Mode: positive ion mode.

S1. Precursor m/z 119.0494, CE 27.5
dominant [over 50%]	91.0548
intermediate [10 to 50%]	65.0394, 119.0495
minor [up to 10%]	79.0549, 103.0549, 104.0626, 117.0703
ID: Composition C8H7O+; not identified further. Estimated probability 1.00.
Fragment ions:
m/z 119.0495 C8H7O+ (precursor)
m/z 91.0548 C7H7+ (loss of CO)
m/z 65.0394 C5H5+ (loss of C3H2O)
Possible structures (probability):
0.30 Phenylacetic acid, O=C(O)Cc1ccccc1 as [M+H-H2O]+
0.04 4-ethenylidenecyclohexa-2,5-dien-1-one, C=C=C1C=CC(=O)C=C1 as [M+H]+
0.66 other

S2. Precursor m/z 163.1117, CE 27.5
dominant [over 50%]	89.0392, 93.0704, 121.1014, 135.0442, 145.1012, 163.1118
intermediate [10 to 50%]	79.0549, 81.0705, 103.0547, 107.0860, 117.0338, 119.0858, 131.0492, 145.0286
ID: Composition C11H15O+; not identified further. Estimated probability 1.00.
Fragment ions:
m/z 163.1118 C11H15O+ (precursor)
m/z 145.1012 C11H13+ (loss of H2O)
m/z 121.1014 C9H13+ (loss of C2H2O)
m/z 119.0858 C9H11+ (loss of C2H4O)
m/z 107.0860 C8H11+ (loss of C3H4O)
m/z 103.0547 C8H7+ (loss of C3H8O)
m/z 93.0704 C7H9+ (loss of C4H6O)
m/z 89.0392 C7H5+ (loss of C4H10O)
m/z 81.0705 C6H9+ (loss of C5H6O)
m/z 79.0549 C6H7+ (loss of C5H8O)

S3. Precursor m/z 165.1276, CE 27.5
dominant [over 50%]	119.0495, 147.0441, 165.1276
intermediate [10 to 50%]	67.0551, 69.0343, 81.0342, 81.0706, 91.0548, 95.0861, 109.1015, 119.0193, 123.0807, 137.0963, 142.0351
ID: Composition C11H17O+; not identified further.

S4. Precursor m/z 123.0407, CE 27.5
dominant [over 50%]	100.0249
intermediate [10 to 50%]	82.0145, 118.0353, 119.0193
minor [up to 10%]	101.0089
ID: Reads as magnesium adduct ion (MgC4H7N2O+). Estimated probability 0.82.

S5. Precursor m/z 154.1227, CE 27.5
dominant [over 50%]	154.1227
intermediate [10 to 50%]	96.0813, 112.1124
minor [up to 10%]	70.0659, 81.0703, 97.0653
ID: Tentatively Pseudopelletierine, CN1C2CCCC1CC(=O)C2 (C9H15NO, [M+H]+). Estimated probability 0.56.
Fragment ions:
m/z 154.1227 C9H16NO+ (precursor)
m/z 112.1124 C7H14N+ (loss of C2H2O)
m/z 97.0653 C6H9O+ (loss of C3H7N)
m/z 96.0813 C6H10N+ (loss of C3H6O)
m/z 70.0659 C4H8N+ (loss of C5H8O)
Possible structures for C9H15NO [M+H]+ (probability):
0.56 Pseudopelletierine, CN1C2CCCC1CC(=O)C2
0.05 5-methyl-2,3,5,6,8,8a-hexahydro-1H-indolizin-7-one, CC1CC(=O)CC2CCCN12
0.04 1-(1-methylpiperidin-2-ylidene)propan-2-one, CC(=O)C=C1CCCCN1C
0.04 10-azabicyclo[4.3.1]decan-8-one, O=C1CC2CCCCC(C1)N2
0.31 other

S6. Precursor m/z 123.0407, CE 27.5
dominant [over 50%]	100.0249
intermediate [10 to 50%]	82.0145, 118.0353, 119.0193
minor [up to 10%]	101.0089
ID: Reads as magnesium adduct ion (MgC4H7N2O+). Estimated probability 0.82.

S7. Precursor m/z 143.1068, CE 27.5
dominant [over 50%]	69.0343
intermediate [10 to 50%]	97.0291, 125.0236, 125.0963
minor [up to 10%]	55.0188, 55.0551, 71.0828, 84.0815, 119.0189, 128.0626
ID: Ion C8H15O2+, likely [M+H]+ of C8H14O2; structure open. Estimated probability 0.87.
Fragment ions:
m/z 125.0963 C8H13O+ (loss of H2O)
m/z 69.0343 C4H5O+ (loss of C4H10O)

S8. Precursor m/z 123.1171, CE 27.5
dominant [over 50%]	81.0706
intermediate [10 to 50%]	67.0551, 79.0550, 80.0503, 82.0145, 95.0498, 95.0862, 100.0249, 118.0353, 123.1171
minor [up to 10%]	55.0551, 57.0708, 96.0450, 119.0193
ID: Ion formula probably C9H15+. This spectrum alone may not be enough to confirm it. Estimated probability 0.83.
Fragment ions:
m/z 123.1171 C9H15+ (precursor)
m/z 95.0862 C7H11+ (loss of C2H4)
m/z 81.0706 C6H9+ (loss of C3H6)
m/z 79.0550 C6H7+ (loss of C3H8)
m/z 67.0551 C5H7+ (loss of C4H8)
m/z 57.0708 C4H9+ (loss of C5H6)
m/z 55.0551 C4H7+ (loss of C5H8)

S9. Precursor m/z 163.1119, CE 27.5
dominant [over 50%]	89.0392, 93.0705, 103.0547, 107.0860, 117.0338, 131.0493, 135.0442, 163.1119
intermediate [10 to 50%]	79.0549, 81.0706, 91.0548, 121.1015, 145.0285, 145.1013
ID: Composition C11H15O+; not identified further. Estimated probability 0.99.
Fragment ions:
m/z 163.1119 C11H15O+ (precursor)
m/z 145.1013 C11H13+ (loss of H2O)
m/z 121.1015 C9H13+ (loss of C2H2O)
m/z 107.0860 C8H11+ (loss of C3H4O)
m/z 103.0547 C8H7+ (loss of C3H8O)
m/z 93.0705 C7H9+ (loss of C4H6O)
m/z 91.0548 C7H7+ (loss of C4H8O)
m/z 89.0392 C7H5+ (loss of C4H10O)
m/z 81.0706 C6H9+ (loss of C5H6O)
m/z 79.0549 C6H7+ (loss of C5H8O)

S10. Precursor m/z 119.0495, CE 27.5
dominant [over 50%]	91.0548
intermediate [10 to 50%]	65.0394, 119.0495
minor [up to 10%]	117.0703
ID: Composition C8H7O+; not identified further. Estimated probability 1.00.
Fragment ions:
m/z 119.0495 C8H7O+ (precursor)
m/z 91.0548 C7H7+ (loss of CO)
m/z 65.0394 C5H5+ (loss of C3H2O)
Possible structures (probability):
0.30 Phenylacetic acid, O=C(O)Cc1ccccc1 as [M+H-H2O]+
0.04 4-ethenylidenecyclohexa-2,5-dien-1-one, C=C=C1C=CC(=O)C=C1 as [M+H]+
0.66 other

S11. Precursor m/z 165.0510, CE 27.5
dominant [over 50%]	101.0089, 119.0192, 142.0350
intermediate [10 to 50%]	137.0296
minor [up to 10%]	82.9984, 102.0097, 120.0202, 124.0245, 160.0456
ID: Reads as magnesium adduct ion (MgC6H9N2O2+). Estimated probability 0.65.

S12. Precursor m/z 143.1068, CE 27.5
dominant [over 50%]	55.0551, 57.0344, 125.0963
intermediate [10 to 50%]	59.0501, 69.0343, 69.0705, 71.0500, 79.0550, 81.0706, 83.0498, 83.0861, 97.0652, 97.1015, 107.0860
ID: Ion C8H15O2+, likely [M+H]+ of C8H14O2; structure open. Estimated probability 0.75.
Fragment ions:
m/z 125.0963 C8H13O+ (loss of H2O)
m/z 107.0860 C8H11+ (loss of 2 H2O)
m/z 97.1015 C7H13+ (loss of CH2O2)
m/z 97.0652 C6H9O+ (loss of C2H6O)
m/z 83.0861 C6H11+ (loss of C2H4O2)
m/z 83.0498 C5H7O+ (loss of C3H8O)
m/z 81.0706 C6H9+ (loss of C2H6O2)
m/z 79.0550 C6H7+ (loss of C2H8O2)
m/z 71.0500 C4H7O+ (loss of C4H8O)
m/z 69.0705 C5H9+ (loss of C3H6O2)
m/z 69.0343 C4H5O+ (loss of C4H10O)
m/z 59.0501 C3H7O+ (loss of C5H8O)
m/z 57.0344 C3H5O+ (loss of C5H10O)
m/z 55.0551 C4H7+ (loss of C4H8O2)

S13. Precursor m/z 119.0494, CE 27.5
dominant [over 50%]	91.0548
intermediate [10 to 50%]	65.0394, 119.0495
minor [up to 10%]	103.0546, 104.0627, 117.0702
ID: Composition C8H7O+; not identified further. Estimated probability 1.00.
Fragment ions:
m/z 119.0495 C8H7O+ (precursor)
m/z 91.0548 C7H7+ (loss of CO)
m/z 65.0394 C5H5+ (loss of C3H2O)
Possible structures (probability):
0.30 Phenylacetic acid, O=C(O)Cc1ccccc1 as [M+H-H2O]+
0.04 4-ethenylidenecyclohexa-2,5-dien-1-one, C=C=C1C=CC(=O)C=C1 as [M+H]+
0.66 other

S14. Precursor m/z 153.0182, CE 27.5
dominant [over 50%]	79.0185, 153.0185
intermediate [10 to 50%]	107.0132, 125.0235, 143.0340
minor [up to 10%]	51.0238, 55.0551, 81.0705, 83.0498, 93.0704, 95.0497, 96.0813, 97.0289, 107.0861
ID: Likely Gallic acid, O=C(O)c1cc(O)c(O)c(O)c1 (C7H6O5, [M+H-H2O]+). Estimated probability 0.77.
Fragment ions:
m/z 153.0185 C7H5O4+ (precursor)
m/z 125.0235 C6H5O3+ (loss of CO)
m/z 97.0289 C5H5O2+ (loss of C2O2)
m/z 79.0185 C5H3O+ (loss of C2H2O3)
m/z 51.0238 C4H3+
Possible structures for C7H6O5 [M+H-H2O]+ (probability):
0.77 Gallic acid, O=C(O)c1cc(O)c(O)c(O)c1
0.23 other

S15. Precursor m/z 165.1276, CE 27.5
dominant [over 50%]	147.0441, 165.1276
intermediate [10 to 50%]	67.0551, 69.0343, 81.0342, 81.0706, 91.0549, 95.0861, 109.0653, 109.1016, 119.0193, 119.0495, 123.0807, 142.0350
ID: Composition C11H17O+; not identified further. Estimated probability 1.00.
Fragment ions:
m/z 165.1276 C11H17O+ (precursor)
m/z 123.0807 C8H11O+ (loss of C3H6)
m/z 109.1016 C8H13+ (loss of C3H4O)
m/z 109.0653 C7H9O+ (loss of C4H8)
m/z 95.0861 C7H11+ (loss of C4H6O)
m/z 91.0549 C7H7+ (loss of C4H10O)
m/z 81.0706 C6H9+ (loss of C5H8O)
m/z 81.0342 C5H5O+ (loss of C6H12)
m/z 69.0343 C4H5O+ (loss of C7H12)
m/z 67.0551 C5H7+ (loss of C6H10O)

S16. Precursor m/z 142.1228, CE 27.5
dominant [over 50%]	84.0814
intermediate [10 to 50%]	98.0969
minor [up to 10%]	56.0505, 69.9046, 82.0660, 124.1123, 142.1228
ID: Tentatively Pelletierine, CC(=O)CC1CCCCN1 (C8H15NO, [M+H]+). Estimated probability 0.66.
Fragment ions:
m/z 142.1228 C8H16NO+ (precursor)
m/z 124.1123 C8H14N+ (loss of H2O)
m/z 98.0969 C6H12N+ (loss of C2H4O)
m/z 84.0814 C5H10N+ (loss of C3H6O)
Possible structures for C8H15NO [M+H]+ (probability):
0.66 Pelletierine, CC(=O)CC1CCCCN1
0.34 other

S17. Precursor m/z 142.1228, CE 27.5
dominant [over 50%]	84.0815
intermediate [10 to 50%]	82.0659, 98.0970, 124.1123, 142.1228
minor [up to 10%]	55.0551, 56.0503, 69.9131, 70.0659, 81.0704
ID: Tentatively Tropine, CN1C2CCC1CC(O)C2 (C8H15NO, [M+H]+). Estimated probability 0.66.
Fragment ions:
m/z 142.1228 C8H16NO+ (precursor)
m/z 124.1123 C8H14N+ (loss of H2O)
m/z 98.0970 C6H12N+ (loss of C2H4O)
m/z 84.0815 C5H10N+ (loss of C3H6O)
m/z 82.0659 C5H8N+ (loss of C3H8O)
Possible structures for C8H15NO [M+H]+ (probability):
0.66 Tropine, CN1C2CCC1CC(O)C2
0.34 other

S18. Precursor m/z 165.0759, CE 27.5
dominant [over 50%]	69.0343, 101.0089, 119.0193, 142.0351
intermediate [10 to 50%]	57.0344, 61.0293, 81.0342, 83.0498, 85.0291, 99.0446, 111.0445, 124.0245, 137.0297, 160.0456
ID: Ion C6H13O5+, likely [M+H]+ of C6H12O5; structure open. Some main peaks are unassigned, so the spectrum may be mixed.

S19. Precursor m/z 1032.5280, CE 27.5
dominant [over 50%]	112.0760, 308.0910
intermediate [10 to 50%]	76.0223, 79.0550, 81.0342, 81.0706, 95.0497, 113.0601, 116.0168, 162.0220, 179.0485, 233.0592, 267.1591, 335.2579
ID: Small ions: 113.0601 C6H9O2+, 112.0760 C6H10NO+, 95.0497 C6H7O+.

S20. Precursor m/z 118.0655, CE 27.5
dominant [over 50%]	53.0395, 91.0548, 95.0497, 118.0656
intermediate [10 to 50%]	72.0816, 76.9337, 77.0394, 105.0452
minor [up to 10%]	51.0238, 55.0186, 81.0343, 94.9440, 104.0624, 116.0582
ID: Ion formula probably C8H8N+. Estimated probability 0.64.
Fragment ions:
m/z 91.0548 C7H7+ (loss of HCN)
m/z 77.0394 C6H5+ (loss of C2H3N)
m/z 53.0395 C4H5+ (loss of C4H3N)
m/z 51.0238 C4H3+ (loss of C4H5N)

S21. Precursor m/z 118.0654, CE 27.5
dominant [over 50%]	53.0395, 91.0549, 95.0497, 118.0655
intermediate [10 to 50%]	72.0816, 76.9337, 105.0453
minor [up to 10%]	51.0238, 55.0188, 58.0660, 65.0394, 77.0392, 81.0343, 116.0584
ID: Ion formula probably C8H8N+. Estimated probability 0.64.
Fragment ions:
m/z 91.0549 C7H7+ (loss of HCN)
m/z 77.0392 C6H5+ (loss of C2H3N)
m/z 65.0394 C5H5+ (loss of C3H3N)
m/z 53.0395 C4H5+ (loss of C4H3N)
m/z 51.0238 C4H3+ (loss of C4H5N)

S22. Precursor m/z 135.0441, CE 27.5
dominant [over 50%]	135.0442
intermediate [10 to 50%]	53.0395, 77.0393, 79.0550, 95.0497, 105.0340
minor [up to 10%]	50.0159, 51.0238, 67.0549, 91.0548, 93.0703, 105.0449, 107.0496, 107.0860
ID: Tentatively Piperonyl alcohol, OCc1ccc2c(c1)OCO2 (C8H8O3, [M+H-H2O]+). Estimated probability 0.52.
Fragment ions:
m/z 135.0442 C8H7O2+ (precursor)
m/z 107.0496 C7H7O+ (loss of CO)
m/z 105.0340 C7H5O+ (loss of CH2O)
m/z 91.0548 C7H7+ (loss of CO2)
m/z 79.0550 C6H7+ (loss of C2O2)
m/z 77.0393 C6H5+ (loss of C2H2O2)
m/z 53.0395 C4H5+ (loss of C4H2O2)
m/z 51.0238 C4H3+ (loss of C4H4O2)
Possible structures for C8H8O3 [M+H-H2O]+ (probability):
0.52 Piperonyl alcohol, OCc1ccc2c(c1)OCO2
0.03 1,3-benzodioxol-4-ylmethanol, OCc1cccc2c1OCO2
0.45 other

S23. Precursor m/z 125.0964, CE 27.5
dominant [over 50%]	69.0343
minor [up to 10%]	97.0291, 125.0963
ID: Ion formula probably C8H13O+. Estimated probability 0.89.
Fragment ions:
m/z 125.0963 C8H13O+ (precursor)
m/z 69.0343 C4H5O+ (loss of C4H8)
Possible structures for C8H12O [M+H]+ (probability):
0.06 1-but-3-en-1-ynoxybutane, C=CC#COCCCC
0.04 1-cyclopropylpent-3-en-2-one, CC=CC(=O)CC1CC1
0.90 other

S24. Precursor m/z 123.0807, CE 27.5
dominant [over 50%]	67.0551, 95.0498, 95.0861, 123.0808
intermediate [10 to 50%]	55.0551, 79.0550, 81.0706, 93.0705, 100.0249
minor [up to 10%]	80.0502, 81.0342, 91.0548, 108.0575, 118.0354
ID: Ion C8H11O+, likely [M+H]+ of C8H10O; structure open. Estimated probability 0.73.
Fragment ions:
m/z 123.0808 C8H11O+ (precursor)
m/z 95.0861 C7H11+ (loss of CO)
m/z 95.0498 C6H7O+ (loss of C2H4)
m/z 93.0705 C7H9+ (loss of CH2O)
m/z 91.0548 C7H7+ (loss of CH4O)
m/z 81.0706 C6H9+ (loss of C2H2O)
m/z 81.0342 C5H5O+ (loss of C3H6)
m/z 79.0550 C6H7+ (loss of C2H4O)
m/z 67.0551 C5H7+ (loss of C3H4O)
m/z 55.0551 C4H7+ (loss of C4H4O)

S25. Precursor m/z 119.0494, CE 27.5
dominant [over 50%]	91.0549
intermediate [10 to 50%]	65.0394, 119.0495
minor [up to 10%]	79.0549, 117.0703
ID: Composition C8H7O+; not identified further. Estimated probability 1.00.
Fragment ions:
m/z 119.0495 C8H7O+ (precursor)
m/z 91.0549 C7H7+ (loss of CO)
m/z 65.0394 C5H5+ (loss of C3H2O)
Possible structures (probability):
0.30 Phenylacetic acid, O=C(O)Cc1ccccc1 as [M+H-H2O]+
0.04 4-ethenylidenecyclohexa-2,5-dien-1-one, C=C=C1C=CC(=O)C=C1 as [M+H]+
0.66 other

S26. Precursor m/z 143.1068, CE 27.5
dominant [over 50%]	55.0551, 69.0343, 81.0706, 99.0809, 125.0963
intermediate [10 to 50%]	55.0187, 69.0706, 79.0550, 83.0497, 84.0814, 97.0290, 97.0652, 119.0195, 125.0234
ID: Losses from the precursor: H2O to 125.0963, C2H6O to 97.0652. Small ions: 125.0963 C8H13O+, 99.0809 C6H11O+, 97.0652 C6H9O+, 84.0814 C5H10N+, 83.0497 C5H7O+. Possible markers: 84.0814 (lysine or pipecolate immonium).

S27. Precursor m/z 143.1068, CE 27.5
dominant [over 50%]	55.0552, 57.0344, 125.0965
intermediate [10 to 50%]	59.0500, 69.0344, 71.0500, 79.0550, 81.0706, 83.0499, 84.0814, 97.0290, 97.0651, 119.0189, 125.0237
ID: Losses from the precursor: H2O to 125.0965, C2H6O to 97.0651. Small ions: 125.0965 C8H13O+, 97.0651 C6H9O+, 84.0814 C5H10N+. Possible markers: 84.0814 (lysine or pipecolate immonium).

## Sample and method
Study organism: Punica granatum
Mass spectrometer: Q Exactive
Study: Reference metabolome of Punica granatum, several tissues, redundant spectra removed
